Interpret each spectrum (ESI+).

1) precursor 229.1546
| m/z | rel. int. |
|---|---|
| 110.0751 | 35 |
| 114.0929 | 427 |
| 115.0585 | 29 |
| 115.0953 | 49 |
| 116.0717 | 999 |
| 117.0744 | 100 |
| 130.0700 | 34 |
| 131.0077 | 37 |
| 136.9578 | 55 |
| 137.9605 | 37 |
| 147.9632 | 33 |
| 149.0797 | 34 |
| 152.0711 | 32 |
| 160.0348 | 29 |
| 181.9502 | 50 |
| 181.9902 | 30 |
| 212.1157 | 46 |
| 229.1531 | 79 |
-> Best ion formula, uncertain: C11H21N2O3+. The call may need more than this one scan. RT 61 s.

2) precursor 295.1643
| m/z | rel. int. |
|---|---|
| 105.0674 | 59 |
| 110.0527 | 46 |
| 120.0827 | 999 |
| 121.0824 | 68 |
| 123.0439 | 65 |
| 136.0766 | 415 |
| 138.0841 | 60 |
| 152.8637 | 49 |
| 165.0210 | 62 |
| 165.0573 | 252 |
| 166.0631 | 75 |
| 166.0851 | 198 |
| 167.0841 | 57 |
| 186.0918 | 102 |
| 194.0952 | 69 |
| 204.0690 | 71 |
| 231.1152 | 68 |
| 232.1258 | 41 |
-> Best ion formula, uncertain: C15H23N2O4+. The call may need more than this one scan. Much of the strong signal is not assigned to this ion. RT 66 s.

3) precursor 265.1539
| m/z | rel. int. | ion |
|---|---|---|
| 103.0536 | 69 | C8H7+ (loss of C6H14N2O3) |
| 109.0661 | 93 |  |
| 110.0654 | 75 |  |
| 120.0788 | 999 |  |
| 121.0867 | 210 | C5H13O3+ (loss of C9H8N2) |
| 124.1139 | 75 |  |
| 129.0658 | 122 | C5H9N2O2+ (loss of C9H12O) |
| 131.0450 | 71 | C4H7N2O3+ (loss of C10H14) |
| 144.0644 | 76 |  |
| 146.0646 | 94 |  |
| 172.1156 | 75 |  |
| 177.0497 | 100 |  |
| 190.0069 | 76 |  |
| 209.0729 | 90 |  |
| 217.1037 | 68 |  |
| 220.0614 | 361 |  |
| 221.0699 | 73 |  |
| 252.0470 | 105 |  |
-> Likely formula C14H20N2O3 ([M+H]+, ion C14H21N2O3+). Confidence 0.83. RT 97 s.
Structure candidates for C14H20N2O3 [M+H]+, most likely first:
  2-(butylcarbamoylamino)-3-phenylpropanoic acid, CCCCNC(=O)NC(Cc1ccccc1)C(=O)O: 14%
  Phenylalanylvaline, CC(C)C(NC(=O)C(N)Cc1ccccc1)C(=O)O: 11%
  none of these: 75%

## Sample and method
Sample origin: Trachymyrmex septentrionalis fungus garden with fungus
Acquired on: maXis
Extract: dichloromethane-methanol 2:1
Material: fungus garden
Strain: JKS1884
Method: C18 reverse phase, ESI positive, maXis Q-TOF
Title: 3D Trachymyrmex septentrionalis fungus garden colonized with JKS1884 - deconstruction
